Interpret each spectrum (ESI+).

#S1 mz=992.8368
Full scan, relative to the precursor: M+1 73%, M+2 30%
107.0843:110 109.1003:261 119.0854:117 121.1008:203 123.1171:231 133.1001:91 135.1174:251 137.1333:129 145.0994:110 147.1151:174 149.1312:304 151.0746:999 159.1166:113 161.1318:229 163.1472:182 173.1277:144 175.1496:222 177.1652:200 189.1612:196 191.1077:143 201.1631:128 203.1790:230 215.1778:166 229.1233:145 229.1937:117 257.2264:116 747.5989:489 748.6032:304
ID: Low-mass fragments fit 159.1166 C12H15+, 137.1333 C10H17+, 119.0854 C9H11+. Retention 9.3 min. CE 20.

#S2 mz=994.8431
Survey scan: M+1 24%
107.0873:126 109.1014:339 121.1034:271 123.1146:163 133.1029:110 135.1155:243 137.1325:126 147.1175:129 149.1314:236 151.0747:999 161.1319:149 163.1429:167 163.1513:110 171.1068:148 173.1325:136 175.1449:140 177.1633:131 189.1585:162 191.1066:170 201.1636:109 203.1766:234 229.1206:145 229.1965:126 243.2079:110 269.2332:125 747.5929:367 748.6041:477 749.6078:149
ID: Low-mass fragments fit 173.1325 C13H17+, 147.1175 C11H15+, 137.1325 C10H17+, 109.1014 C8H13+. Retention 9.3 min. CE 20.

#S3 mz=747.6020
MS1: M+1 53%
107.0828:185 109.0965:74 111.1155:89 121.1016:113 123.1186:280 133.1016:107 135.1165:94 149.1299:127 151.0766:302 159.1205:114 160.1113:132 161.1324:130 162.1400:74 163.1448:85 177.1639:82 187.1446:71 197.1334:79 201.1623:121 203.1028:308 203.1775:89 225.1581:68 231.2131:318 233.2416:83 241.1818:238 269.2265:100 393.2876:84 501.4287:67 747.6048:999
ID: Low-mass fragments fit 161.1324 C12H17+, 151.0766 C9H11O2+. Retention 9.3 min. CE 20.

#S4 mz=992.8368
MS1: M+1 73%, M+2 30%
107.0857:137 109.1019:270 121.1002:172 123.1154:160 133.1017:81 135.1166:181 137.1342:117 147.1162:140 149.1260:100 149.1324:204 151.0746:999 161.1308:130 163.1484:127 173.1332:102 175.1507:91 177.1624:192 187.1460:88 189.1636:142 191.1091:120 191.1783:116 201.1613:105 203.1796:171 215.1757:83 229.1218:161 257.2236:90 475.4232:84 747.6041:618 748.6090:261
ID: Low-mass fragments fit 173.1332 C13H17+, 163.1484 C12H19+, 109.1019 C8H13+, 107.0857 C8H11+. Retention 9.3 min. CE 20.

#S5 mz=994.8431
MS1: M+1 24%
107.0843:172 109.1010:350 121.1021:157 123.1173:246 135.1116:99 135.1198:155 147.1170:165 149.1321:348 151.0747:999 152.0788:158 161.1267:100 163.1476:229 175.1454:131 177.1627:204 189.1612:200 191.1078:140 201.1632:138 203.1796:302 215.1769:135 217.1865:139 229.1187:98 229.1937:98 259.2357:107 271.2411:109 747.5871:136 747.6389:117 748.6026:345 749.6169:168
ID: Low-mass fragments fit 147.1170 C11H15+, 109.1010 C8H13+. Retention 9.3 min. CE 20.

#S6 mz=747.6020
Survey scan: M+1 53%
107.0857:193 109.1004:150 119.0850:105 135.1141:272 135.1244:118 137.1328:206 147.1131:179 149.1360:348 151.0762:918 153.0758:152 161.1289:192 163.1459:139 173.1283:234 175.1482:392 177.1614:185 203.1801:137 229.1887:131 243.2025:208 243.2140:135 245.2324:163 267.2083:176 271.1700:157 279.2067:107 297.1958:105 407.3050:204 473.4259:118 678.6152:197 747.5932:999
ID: Low-mass fragments fit 137.1328 C10H17+, 119.0850 C9H11+, 107.0857 C8H11+. Retention 9.3 min. CE 20.

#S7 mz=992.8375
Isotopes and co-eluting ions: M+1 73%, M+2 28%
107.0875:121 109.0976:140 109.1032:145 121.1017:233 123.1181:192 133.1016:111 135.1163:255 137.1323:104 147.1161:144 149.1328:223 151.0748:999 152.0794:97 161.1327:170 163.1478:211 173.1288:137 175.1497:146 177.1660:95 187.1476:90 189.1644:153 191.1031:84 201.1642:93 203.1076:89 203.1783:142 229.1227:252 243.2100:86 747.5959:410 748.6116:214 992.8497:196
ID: Low-mass fragments fit 163.1478 C12H19+, 161.1327 C12H17+, 137.1323 C10H17+. Retention 9.3 min. CE 20.

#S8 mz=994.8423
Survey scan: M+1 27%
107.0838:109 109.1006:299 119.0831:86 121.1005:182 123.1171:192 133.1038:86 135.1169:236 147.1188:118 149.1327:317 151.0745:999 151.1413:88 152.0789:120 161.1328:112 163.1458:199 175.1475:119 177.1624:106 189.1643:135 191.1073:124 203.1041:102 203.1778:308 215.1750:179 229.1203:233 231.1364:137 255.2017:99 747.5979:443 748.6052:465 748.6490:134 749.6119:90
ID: Low-mass fragments fit 161.1328 C12H17+. Retention 9.3 min. CE 20.

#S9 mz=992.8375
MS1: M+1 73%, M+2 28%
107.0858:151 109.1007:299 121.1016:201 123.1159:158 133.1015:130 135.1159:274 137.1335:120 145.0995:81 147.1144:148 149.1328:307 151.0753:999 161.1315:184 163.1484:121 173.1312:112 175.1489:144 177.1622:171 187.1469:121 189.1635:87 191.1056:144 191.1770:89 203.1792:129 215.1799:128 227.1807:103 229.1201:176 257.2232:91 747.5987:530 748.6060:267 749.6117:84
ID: Low-mass fragments fit 163.1484 C12H19+, 137.1335 C10H17+, 109.1007 C8H13+, 107.0858 C8H11+. Retention 9.3 min. CE 20.

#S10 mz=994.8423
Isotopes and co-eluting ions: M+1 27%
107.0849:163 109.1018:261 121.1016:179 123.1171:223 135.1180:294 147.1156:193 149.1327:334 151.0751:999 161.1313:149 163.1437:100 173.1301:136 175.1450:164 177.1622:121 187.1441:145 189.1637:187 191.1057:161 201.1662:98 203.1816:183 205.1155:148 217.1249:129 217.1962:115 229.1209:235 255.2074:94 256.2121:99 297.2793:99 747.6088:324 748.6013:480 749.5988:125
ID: Low-mass fragments fit 163.1437 C7H19N2O2+, 109.1018 C8H13+. Retention 9.3 min. CE 20.

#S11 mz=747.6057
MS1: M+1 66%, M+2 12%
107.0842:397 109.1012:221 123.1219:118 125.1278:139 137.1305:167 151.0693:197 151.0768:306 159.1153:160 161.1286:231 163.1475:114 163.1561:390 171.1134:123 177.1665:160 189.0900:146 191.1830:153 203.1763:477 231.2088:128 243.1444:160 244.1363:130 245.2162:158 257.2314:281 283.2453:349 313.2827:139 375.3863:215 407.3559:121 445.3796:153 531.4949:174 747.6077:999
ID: Low-mass fragments fit 163.1561 C6H19N4O+, 109.1012 C8H13+. Retention 9.3 min. CE 20.

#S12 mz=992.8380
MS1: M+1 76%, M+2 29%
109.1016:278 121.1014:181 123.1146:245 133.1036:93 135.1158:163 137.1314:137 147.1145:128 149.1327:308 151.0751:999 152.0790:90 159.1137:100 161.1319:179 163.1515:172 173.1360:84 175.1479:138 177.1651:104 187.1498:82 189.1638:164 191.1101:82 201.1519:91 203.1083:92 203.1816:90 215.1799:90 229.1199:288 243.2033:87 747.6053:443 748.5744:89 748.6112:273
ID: Low-mass fragments fit 109.1016 C8H13+. Retention 9.3 min. CE 20.

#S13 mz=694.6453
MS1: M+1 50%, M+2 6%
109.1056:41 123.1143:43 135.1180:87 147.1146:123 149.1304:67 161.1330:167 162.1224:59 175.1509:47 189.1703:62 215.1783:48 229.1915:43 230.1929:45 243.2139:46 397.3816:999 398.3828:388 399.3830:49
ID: [M+NH4]+ of C47H80O2; a weak lead is SE 29:1/18:2, CCCCCC=CCC=CCCCCCCCC(=O)OC1CCC2(C)C(=CCC3C2CCC2(C)C(C(C)CCC(CC)C(C)C)CCC32)C1 or something close to it. Likely class: Steroids and steroid derivatives. This scan alone may not settle the call. Estimated probability 0.51. Retention 9.3 min. CE 20.
Peaks: m/z 161.1330 C12H17+; m/z 215.1783 C16H23+; m/z 397.3816 C29H49+
Possible structures for C47H80O2 [M+NH4]+ (probability): SE 29:1/18:2, CCCCCC=CCC=CCCCCCCCC(=O)OC1CCC2(C)C(=CCC3C2CCC2(C)C(C(C)CCC(CC)C(C)C)CCC32)C1 0.51; none of these 0.49

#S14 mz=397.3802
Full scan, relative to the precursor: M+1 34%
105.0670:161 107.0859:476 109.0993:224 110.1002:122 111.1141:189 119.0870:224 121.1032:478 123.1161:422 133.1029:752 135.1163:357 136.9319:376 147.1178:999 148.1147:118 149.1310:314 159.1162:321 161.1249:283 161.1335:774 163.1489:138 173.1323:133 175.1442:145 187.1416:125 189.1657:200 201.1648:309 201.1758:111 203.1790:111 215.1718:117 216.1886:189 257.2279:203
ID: Ion formula probably C29H49+. May be an in-source fragment. Estimated probability 0.57. Retention 9.3 min. CE 20.
Peaks: m/z 107.0859 C8H11+; m/z 147.1178 C11H15+; m/z 159.1162 C12H15+; m/z 161.1335 C12H17+; m/z 163.1489 C12H19+; m/z 173.1323 C13H17+; m/z 201.1648 C15H21+; m/z 203.1790 C15H23+; m/z 216.1886 C16H24+•; m/z 257.2279 C19H29+

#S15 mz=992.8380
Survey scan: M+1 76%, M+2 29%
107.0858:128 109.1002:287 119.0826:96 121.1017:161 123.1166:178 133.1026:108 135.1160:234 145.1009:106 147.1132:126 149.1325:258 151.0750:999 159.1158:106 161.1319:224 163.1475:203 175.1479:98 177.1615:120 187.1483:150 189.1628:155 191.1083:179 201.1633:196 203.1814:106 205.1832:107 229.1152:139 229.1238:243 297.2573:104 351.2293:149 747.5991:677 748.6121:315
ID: Low-mass fragments fit 145.1009 C11H13+, 107.0858 C8H11+. Retention 9.3 min. CE 20.

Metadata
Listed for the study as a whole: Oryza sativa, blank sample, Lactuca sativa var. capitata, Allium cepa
MS platform: Waters Xevo G2 Q-Tof
Sample metadata: organism: Laurus nobilis; tissue: leaf
Title: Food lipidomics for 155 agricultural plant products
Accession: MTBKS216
